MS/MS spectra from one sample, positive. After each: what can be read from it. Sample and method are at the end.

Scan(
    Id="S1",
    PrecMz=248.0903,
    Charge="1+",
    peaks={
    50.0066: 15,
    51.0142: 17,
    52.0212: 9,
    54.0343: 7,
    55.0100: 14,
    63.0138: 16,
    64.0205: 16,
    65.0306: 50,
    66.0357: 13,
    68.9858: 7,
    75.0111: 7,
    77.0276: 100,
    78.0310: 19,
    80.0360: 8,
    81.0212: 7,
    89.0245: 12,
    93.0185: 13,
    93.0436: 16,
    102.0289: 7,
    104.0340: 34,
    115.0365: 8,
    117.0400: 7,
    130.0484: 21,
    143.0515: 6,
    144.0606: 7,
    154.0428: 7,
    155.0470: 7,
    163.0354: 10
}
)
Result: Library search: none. No confident formula. By mass alone: 104.0340 C3H6NO3+, 54.0343 C3H4N+. tR 1.0 min.

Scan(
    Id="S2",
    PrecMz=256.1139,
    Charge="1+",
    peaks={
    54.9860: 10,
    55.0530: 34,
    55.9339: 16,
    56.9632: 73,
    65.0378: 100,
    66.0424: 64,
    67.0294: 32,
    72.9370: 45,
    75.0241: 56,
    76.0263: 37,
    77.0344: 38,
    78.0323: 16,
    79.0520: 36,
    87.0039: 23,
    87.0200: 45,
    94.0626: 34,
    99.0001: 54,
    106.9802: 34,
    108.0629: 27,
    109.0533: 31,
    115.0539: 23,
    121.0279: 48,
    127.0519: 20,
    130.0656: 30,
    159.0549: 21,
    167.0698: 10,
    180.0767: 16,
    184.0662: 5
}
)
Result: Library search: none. No confident formula. Mass differences fit C6H10O5 to 94.0626. By mass alone: 67.0294 C3H3N2+, 55.0530 C4H7+. tR 0.8 min.

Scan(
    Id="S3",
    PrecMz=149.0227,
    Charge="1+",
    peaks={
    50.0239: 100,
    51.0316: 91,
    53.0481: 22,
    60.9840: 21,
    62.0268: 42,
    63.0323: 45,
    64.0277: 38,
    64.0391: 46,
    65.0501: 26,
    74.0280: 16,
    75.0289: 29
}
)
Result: Best ion formula, uncertain: C8H5O3+. Much of the strong signal is not assigned to this ion. tR 1.5 min.

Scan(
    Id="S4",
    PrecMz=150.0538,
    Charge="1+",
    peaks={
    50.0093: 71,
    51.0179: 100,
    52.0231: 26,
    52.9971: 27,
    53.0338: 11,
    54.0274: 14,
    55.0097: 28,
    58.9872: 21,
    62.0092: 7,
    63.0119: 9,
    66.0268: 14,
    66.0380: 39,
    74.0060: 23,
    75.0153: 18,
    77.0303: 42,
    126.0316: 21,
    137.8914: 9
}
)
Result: Best ion formula, uncertain: C8H8NO2+. A better scan would help confirm this. Much of the strong signal is not assigned to this ion. tR 1.1 min.

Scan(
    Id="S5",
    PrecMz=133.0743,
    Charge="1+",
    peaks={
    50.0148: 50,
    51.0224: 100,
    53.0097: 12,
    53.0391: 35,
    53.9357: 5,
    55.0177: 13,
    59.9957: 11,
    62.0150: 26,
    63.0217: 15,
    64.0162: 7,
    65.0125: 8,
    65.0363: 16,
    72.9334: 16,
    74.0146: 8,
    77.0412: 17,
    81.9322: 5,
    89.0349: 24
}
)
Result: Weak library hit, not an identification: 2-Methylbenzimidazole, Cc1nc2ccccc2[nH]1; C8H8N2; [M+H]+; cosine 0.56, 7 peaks. Tentative formulas, best first: C8H9N2+ 0.49. By mass alone: 53.0391 C4H5+. tR 0.8 min.

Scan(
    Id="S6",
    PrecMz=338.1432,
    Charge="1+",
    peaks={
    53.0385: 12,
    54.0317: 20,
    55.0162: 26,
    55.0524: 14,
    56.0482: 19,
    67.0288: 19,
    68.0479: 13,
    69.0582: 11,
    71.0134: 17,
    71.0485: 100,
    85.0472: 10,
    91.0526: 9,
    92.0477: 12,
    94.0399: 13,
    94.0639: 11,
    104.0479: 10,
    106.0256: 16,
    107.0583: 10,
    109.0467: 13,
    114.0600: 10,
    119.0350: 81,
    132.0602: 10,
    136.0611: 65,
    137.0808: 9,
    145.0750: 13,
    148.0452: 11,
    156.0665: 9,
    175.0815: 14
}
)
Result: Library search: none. No confident formula. By mass alone: 71.0134 C3H3O2+, 67.0288 C3H3N2+, 56.0482 C3H6N+, 55.0524 C4H7+, 55.0162 C3H3O+. tR 0.3 min.

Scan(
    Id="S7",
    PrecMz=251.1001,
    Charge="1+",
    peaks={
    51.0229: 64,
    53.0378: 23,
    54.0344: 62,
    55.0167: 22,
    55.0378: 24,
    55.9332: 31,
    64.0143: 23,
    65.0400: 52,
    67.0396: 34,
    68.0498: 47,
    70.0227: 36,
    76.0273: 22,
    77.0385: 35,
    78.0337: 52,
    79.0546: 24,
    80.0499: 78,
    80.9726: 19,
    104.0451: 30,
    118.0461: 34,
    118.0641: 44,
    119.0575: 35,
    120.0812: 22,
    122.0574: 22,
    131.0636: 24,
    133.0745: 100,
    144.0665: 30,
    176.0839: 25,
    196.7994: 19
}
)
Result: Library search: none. Tentative formulas, best first: C12H15N2O4+ 0.19. Mass differences fit C5H7NO3 to 122.0574, C5H8O4 to 119.0575. By mass alone: 120.0812 C8H10N+, 80.0499 C5H6N+, 79.0546 C6H7+, 78.0337 C5H4N+, 77.0385 C6H5+, 68.0498 C4H6N+, 55.0167 C3H3O+, 54.0344 C3H4N+, 51.0229 C4H3+. Possible markers: 120.0812 (phenylalanine immonium). tR 0.5 min.

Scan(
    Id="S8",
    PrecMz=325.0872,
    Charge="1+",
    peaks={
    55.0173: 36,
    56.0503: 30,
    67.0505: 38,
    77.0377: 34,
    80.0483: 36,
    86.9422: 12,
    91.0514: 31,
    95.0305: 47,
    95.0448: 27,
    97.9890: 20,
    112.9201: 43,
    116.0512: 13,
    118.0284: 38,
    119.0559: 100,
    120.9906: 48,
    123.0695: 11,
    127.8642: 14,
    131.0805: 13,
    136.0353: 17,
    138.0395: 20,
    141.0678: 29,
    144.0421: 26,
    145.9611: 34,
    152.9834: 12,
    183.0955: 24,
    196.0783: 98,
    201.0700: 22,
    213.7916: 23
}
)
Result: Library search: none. No confident formula. By mass alone: 56.0503 C3H6N+, 55.0173 C3H3O+. tR 0.7 min.

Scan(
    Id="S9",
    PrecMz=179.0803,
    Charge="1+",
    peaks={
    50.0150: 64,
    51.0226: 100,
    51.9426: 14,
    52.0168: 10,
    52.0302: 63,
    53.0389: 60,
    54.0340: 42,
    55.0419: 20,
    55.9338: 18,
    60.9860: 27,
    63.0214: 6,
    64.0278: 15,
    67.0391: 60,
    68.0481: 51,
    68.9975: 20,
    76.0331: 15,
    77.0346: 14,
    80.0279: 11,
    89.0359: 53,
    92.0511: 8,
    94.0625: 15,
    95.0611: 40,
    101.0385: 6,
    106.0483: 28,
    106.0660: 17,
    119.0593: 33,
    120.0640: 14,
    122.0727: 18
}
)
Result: Best ion formula, uncertain: C9H11N2O2+. tR 0.8 min.
Peak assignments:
119.0593 C7H7N2+ loss of C2H4O2
106.0660 C7H8N+ loss of C2H3NO2
101.0385 C8H5+ loss of CH6N2O2
95.0611 C5H7N2+ loss of C4H4O2
68.9975 C3HO2+
68.0481 C4H6N+
63.0214 C5H3+
54.0340 C3H4N+
53.0389 C4H5+
51.0226 C4H3+

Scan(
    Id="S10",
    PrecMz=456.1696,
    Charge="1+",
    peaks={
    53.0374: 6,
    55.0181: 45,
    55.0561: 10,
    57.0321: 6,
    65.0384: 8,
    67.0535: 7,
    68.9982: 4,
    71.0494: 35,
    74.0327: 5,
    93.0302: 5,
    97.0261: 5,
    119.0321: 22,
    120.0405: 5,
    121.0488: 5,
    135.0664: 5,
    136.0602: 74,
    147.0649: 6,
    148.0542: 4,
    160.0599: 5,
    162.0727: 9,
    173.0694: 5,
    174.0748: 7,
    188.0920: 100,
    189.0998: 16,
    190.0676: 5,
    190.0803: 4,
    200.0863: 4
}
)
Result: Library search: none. Tentative formulas, best first: C17H30NO13+ 0.48. By mass alone: 57.0321 C3H5O+, 55.0181 C3H3O+. tR 0.4 min.

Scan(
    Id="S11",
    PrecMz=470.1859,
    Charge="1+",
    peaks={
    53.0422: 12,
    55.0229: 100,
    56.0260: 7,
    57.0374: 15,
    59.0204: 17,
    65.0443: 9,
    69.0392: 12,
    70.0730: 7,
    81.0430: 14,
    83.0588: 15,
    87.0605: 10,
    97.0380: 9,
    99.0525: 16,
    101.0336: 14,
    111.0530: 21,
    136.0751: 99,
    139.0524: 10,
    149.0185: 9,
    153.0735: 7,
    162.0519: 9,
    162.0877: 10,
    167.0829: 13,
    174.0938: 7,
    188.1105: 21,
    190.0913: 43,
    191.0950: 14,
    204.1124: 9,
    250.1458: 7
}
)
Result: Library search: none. No confident formula. tR 0.4 min.

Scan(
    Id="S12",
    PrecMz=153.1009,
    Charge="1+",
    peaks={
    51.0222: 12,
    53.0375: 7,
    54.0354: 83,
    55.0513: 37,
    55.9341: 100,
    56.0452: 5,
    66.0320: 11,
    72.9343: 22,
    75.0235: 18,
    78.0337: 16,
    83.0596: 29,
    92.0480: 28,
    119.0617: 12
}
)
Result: Best ion formula, uncertain: C8H13N2O+. A better scan would help confirm this. Much of the strong signal is not assigned to this ion. tR 0.7 min.

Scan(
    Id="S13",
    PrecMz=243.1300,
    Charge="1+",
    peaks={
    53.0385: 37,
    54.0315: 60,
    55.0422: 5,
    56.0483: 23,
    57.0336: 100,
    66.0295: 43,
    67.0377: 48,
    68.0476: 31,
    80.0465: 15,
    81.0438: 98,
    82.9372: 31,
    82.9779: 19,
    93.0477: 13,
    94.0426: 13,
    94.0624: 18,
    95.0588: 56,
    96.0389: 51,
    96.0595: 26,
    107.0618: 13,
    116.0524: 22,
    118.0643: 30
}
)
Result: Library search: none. No confident formula. By mass alone: 57.0336 C3H5O+, 56.0483 C3H6N+. tR 0.3 min.

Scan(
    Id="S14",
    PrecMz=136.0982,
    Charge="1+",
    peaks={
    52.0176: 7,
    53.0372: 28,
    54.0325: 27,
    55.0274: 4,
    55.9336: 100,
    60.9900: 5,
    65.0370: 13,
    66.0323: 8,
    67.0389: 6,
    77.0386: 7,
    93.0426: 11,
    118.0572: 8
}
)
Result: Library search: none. No confident formula. By mass alone: 77.0386 C6H5+. tR 0.6 min.

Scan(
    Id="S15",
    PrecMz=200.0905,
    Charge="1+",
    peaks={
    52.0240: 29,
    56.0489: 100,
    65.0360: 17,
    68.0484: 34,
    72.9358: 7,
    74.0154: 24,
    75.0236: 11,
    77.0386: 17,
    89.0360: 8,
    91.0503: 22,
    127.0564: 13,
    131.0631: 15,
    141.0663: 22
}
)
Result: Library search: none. Tentative formulas, best first: C9H14NO4+ 0.54. Assuming C9H14NO4+: fragment formulas: 77.0386 C6H5+, 68.0484 C4H6N+, 56.0489 C3H6N+. Mass differences fit C5H8O4 to 68.0484. tR 1.2 min.

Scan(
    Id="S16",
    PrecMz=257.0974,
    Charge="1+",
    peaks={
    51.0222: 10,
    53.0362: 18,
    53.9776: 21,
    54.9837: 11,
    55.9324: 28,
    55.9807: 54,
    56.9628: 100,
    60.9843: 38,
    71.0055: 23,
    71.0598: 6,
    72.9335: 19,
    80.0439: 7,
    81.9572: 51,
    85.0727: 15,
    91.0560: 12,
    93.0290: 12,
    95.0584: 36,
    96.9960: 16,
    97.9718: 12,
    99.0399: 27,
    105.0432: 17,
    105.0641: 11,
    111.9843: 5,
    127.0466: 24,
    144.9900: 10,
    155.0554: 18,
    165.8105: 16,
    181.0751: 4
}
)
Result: Best ion formula, uncertain: C11H14N4NaO2+. Another ion of the same compound would help confirm this. Much of the strong signal is not assigned to this ion. tR 0.6 min.

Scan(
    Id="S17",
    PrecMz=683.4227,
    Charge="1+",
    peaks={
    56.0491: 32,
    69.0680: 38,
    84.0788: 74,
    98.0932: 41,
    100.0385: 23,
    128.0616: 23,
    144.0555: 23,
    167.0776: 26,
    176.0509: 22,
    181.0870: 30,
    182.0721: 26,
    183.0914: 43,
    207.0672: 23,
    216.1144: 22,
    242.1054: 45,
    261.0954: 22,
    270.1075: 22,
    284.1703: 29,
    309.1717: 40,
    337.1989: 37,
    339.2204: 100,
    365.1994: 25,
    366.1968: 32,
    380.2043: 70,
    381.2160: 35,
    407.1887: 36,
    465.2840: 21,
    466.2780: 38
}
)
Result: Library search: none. No confident formula. By mass alone: 69.0680 C5H9+, 56.0491 C3H6N+. tR 1.5 min.

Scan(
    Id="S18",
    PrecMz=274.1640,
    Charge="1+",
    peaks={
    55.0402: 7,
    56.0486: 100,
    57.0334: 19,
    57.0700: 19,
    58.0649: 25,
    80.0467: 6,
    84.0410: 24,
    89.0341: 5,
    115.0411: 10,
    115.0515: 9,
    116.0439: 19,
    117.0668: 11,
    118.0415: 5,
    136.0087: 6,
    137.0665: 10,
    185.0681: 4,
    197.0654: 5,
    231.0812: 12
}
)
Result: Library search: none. No confident formula. By mass alone: 58.0649 C3H8N+, 57.0700 C4H9+, 57.0334 C3H5O+, 56.0486 C3H6N+. tR 1.2 min.

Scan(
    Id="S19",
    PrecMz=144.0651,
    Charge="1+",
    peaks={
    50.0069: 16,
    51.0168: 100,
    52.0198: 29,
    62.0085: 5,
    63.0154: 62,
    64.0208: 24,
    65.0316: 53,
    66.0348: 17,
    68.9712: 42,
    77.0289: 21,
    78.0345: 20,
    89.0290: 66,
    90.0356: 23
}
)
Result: Best ion formula, uncertain: C6H10NO3+. A better scan would help confirm this. Much of the strong signal is not assigned to this ion. tR 1.4 min.

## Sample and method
Organism: Antarctic bacteria
Mass spectrometer: Agilent QTOF
Medium: CGA
Data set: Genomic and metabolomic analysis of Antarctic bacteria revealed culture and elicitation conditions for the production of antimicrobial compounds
Keywords: Metabolome, Antarctic, Bacteria
